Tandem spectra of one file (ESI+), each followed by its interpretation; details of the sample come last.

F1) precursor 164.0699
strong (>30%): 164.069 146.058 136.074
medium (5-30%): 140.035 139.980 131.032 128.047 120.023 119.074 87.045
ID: Composition C9H10NO2+; not identified further. A better scan would help confirm this. Observed at 2.3 min.

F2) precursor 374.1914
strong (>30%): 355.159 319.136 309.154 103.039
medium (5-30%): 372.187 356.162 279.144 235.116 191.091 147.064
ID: Fragments with one fitting formula: 103.039 C4H7O3+. Observed at 2.4 min.

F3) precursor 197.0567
strong (>30%): 197.057 [precursor] 168.053
medium (5-30%): 146.040
weak (<5%): 177.058 155.047 [C9H8NaO+ (C2H2O lost)] 148.057 139.053 [C11H7+ (H3NaO2 lost)] 133.021 126.045 113.030
ID: Tentative composition C11H10NaO2+. Another ion of the same compound would help confirm this. (p = 0.84). Observed at 2.4 min.

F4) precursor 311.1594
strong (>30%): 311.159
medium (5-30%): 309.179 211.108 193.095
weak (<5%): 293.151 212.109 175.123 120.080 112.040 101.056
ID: Fragments with one fitting formula: 120.080 C8H10N+, 112.040 C5H6NO2+. Commonly read as 120.080 (phenylalanine immonium), though other structures fit. Observed at 2.4 min.

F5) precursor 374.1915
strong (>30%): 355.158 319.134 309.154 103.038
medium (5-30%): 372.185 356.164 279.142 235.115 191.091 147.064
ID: Fragments with one fitting formula: 103.038 C4H7O3+. Observed at 2.4 min.

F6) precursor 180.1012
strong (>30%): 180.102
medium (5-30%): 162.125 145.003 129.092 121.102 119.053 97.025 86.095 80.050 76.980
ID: Ion C10H14NO2+, likely [M+H]+ of C10H13NO2; structure open. Observed at 2.4 min.

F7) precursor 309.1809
strong (>30%): 309.180 [precursor]
medium (5-30%): 307.162 209.129 [C11H17N2O2+]
weak (<5%): 307.135 293.140 263.137 [C14H19N2O3+ (C2H6O lost)] 211.102 182.984 101.059 [C5H9O2+] 97.028 [C5H5O2+]
ID: Tentative composition C16H25N2O4+. (p = 0.58). Observed at 2.5 min.

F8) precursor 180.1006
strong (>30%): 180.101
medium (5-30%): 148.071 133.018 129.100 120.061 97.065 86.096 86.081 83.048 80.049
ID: Tentative composition C10H14NO2+. Observed at 2.5 min.

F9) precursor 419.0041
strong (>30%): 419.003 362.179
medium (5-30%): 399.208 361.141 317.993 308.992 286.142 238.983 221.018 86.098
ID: Not annotated. Observed at 2.5 min.

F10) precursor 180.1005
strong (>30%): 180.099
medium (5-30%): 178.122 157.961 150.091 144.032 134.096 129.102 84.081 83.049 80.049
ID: Neutral losses: CH2O to 150.091, CH2O2 to 134.096. Fragments with one fitting formula: 134.096 C9H12N+, 84.081 C5H10N+, 80.049 C5H6N+. Commonly read as 84.081 (lysine or pipecolate immonium), though other structures fit. Observed at 2.5 min.

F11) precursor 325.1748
strong (>30%): 325.176 [precursor]
medium (5-30%): 307.166 250.106 [C13H16NO4+ (C3H9NO lost)] 225.127 191.083 [C15H11+] 190.093 181.097 [C9H13N2O2+]
weak (<5%): 308.172 215.139 [C10H19N2O3+] 207.110
ID: Ion C16H25N2O5+, likely [M+H]+ of C16H24N2O5; structure open. A better scan would help confirm this. (p = 0.72). Observed at 2.5 min.

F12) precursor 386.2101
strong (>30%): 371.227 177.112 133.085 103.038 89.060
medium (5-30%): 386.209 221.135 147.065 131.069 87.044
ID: Likely magnesium adduct ion: MgC13H34N2O9+. A better scan would help confirm this. (p = 0.73). Observed at 2.5 min.

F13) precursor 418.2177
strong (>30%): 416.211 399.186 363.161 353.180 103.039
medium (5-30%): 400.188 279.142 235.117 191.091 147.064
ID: Fragments with one fitting formula: 103.039 C4H7O3+. Observed at 2.6 min.

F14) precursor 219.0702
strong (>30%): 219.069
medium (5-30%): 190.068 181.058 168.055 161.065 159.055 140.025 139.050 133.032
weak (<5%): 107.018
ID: No annotation. Observed at 2.6 min.

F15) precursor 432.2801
strong (>30%): 432.279 [precursor] 415.253 [C18H39O10+ (NH3 lost)] 133.085 [C6H13O3+ from *CCOCCOCCO] 89.059 [C4H9O2+ from *CCOCCO]
medium (5-30%): 416.256 221.139 177.111 [C8H17O4+ from *CCOCCOCCOCCO]
weak (<5%): 417.258 371.229 134.089
ID: Likely Nonaethylene glycol, OCCOCCOCCOCCOCCOCCOCCOCCOCCO (C18H38O10, [M+NH4]+). (p = 0.87). Observed at 2.6 min.
Structure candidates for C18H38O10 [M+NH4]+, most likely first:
Nonaethylene glycol, OCCOCCOCCOCCOCCOCCOCCOCCOCCO (87%)
none of these (13%)

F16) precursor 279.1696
strong (>30%): 279.172 [precursor] 120.081 [C8H10N+]
medium (5-30%): 132.100 121.083 86.097 [C5H12N+]
weak (<5%): 234.162 233.164 [C14H21N2O+ (CH2O2 lost)] 166.088 85.066 84.081
ID: Tentatively Phenylalanylisoleucine, CCC(C)C(NC(=O)C(N)Cc1ccccc1)C(=O)O or a related isomer (C15H22N2O3, [M+H]+). Class: Carboxylic acids and derivatives. A better scan would help confirm this. (p = 0.52). Observed at 2.6 min.

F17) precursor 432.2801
strong (>30%): 432.279 [precursor] 415.253 [C18H39O10+ (NH3 lost)] 133.085 [C6H13O3+ from *CCOCCOCCO] 89.059 [C4H9O2+ from *CCOCCO]
medium (5-30%): 416.257 221.137 [C10H21O5+ from *CCOCCOCCOCCOCCO] 177.112 [C8H17O4+ from *CCOCCOCCOCCO]
weak (<5%): 417.259 134.089 103.038
ID: Likely Nonaethylene glycol, OCCOCCOCCOCCOCCOCCOCCOCCOCCO (C18H38O10, [M+NH4]+). Class: Organooxygen compounds. (p = 0.87). Observed at 2.6 min.
Structure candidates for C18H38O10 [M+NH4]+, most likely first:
Nonaethylene glycol, OCCOCCOCCOCCOCCOCCOCCOCCOCCO (87%)
none of these (13%)

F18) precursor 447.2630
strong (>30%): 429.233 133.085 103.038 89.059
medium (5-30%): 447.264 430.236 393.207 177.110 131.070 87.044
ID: Fragments with one fitting formula: 103.038 C4H7O3+, 89.059 C4H9O2+, 87.044 C4H7O2+. Commonly read as 89.059 (polyethylene glycol unit), though other structures fit. Observed at 2.6 min.

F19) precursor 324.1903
strong (>30%): 324.192 [precursor] 181.096 [C9H13N2O2+]
medium (5-30%): 182.100 163.086 [C9H11N2O+] 126.090 [C7H12NO+]
weak (<5%): 138.091 135.091 [C8H11N2+] 122.063
ID: Ion C16H26N3O4+, likely [M+H]+ of C16H25N3O4; structure open. A better scan would help confirm this. (p = 0.75). Observed at 2.7 min.

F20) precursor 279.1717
strong (>30%): 279.170 [precursor] 86.096 [C5H12N+]
medium (5-30%): 166.087 [C9H12NO2+] 120.081 [C8H10N+] 87.096
weak (<5%): 255.089 247.144 242.077 238.140 201.118
ID: Ion C15H23N2O3+, likely [M+H]+ of C15H22N2O3; structure open. Class: Carboxylic acids and derivatives. (p = 0.78). Observed at 2.7 min.
Structure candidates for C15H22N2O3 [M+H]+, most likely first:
H-Leu-Phe-OH, CC(C)CC(N)C(=O)NC(Cc1ccccc1)C(=O)O (8%)
H-Ile-Phe, CCC(C)C(N)C(=O)NC(Cc1ccccc1)C(=O)O (5%)
none of these (87%)

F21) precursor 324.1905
strong (>30%): 324.190 [precursor] 181.097 [C9H13N2O2+]
medium (5-30%): 182.098 163.087 [C9H11N2O+] 138.089
weak (<5%): 306.181 [C16H24N3O3+ (H2O lost)] 135.089 126.090 83.087
ID: Composition C16H26N3O4+; not identified further. A better scan would help confirm this. (p = 0.93). Observed at 2.7 min.

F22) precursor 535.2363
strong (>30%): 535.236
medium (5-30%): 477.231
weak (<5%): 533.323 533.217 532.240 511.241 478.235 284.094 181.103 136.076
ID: Formula candidates: C29H35N4O4S+ (score 0.13, explains 77%). Fragments with one fitting formula: 136.076 C8H10NO+. Commonly read as 136.076 (tyrosine immonium), though other structures fit. Observed at 2.7 min.

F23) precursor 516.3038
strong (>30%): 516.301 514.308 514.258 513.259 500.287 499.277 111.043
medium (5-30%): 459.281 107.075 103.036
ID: Tentative composition C22H46NO12+. A better scan would help confirm this. Observed at 2.7 min.

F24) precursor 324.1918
strong (>30%): 181.096 [C9H13N2O2+]
medium (5-30%): 324.192 [precursor] 289.153 [C16H21N2O3+ (H2O + NH3 lost)] 182.102 163.085 [C9H11N2O+]
weak (<5%): 307.162 164.092 [C6H14NO4+] 156.104 150.053 [C8H8NO2+] 126.090
ID: Tentative composition C16H26N3O4+. A better scan would help confirm this. (p = 0.90). Observed at 2.7 min.

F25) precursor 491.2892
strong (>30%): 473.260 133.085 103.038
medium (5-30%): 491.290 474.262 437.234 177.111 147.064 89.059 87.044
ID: Tentative composition C28H44O5P+. The call may need more than this one scan. Observed at 2.7 min.

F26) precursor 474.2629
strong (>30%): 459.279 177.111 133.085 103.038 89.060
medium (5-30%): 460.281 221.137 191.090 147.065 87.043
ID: Fragments with one fitting formula: 103.038 C4H7O3+, 89.060 C4H9O2+, 87.043 C4H7O2+. Commonly read as 89.060 (polyethylene glycol unit), though other structures fit. Observed at 2.7 min.

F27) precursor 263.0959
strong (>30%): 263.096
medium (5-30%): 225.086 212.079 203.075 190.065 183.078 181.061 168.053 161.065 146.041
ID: Neutral losses: C2H4O2 to 203.075. Observed at 2.8 min.

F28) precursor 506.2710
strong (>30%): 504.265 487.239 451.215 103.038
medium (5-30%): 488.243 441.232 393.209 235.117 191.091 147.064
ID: Fragments with one fitting formula: 103.038 C4H7O3+. Observed at 2.8 min.

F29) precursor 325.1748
strong (>30%): 182.080 [C9H12NO3+] 164.069 [C9H10NO2+]
medium (5-30%): 183.084 165.073 136.076 [C8H10NO+] 126.092 [C7H12NO+] 124.075 [C7H10NO+]
weak (<5%): 325.176 [precursor] 138.092
ID: Tentative composition C16H25N2O5+. The call may need more than this one scan. (p = 0.71). Observed at 2.8 min.

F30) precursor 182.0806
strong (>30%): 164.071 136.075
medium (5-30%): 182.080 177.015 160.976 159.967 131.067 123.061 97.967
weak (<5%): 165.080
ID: Composition C9H12NO3+; not identified further. A better scan would help confirm this. Observed at 2.8 min.

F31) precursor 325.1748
strong (>30%): 182.081 [C9H12NO3+] 164.070 [C9H10NO2+]
medium (5-30%): 165.072 136.075 [C8H10NO+] 126.091 [C7H12NO+] 124.074 [C7H10NO+]
weak (<5%): 323.200 183.084 137.080 83.085
ID: Tentative composition C16H25N2O5+. The call may need more than this one scan. (p = 0.70). Observed at 2.8 min.

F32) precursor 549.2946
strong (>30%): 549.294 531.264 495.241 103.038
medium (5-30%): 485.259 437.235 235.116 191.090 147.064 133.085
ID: Formula candidates: C29H45N2O6S+ (score 0.15, explains 97%). Fragments with one fitting formula: 103.038 C4H7O3+. Observed at 2.9 min.

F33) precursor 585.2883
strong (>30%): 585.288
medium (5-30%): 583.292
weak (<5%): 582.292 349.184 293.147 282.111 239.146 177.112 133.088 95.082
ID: Tentative composition C24H50KO13+. A better scan would help confirm this. Observed at 2.9 min.

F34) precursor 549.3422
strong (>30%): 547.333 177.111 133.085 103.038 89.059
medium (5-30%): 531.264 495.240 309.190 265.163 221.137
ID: Fragments with one fitting formula: 103.038 C4H7O3+, 89.059 C4H9O2+. Commonly read as 89.059 (polyethylene glycol unit), though other structures fit. Observed at 2.9 min.

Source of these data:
Sample origin: Homo sapiens
Mass spectrometer: maXis impact HD
Extract: 90% ethanol-water
Material: stool (fecal swab)
Method: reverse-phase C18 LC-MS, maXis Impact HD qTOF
Data set: American Gut Phase 1 - Metabolomics
Keywords: human, stool, fecal, metabolome
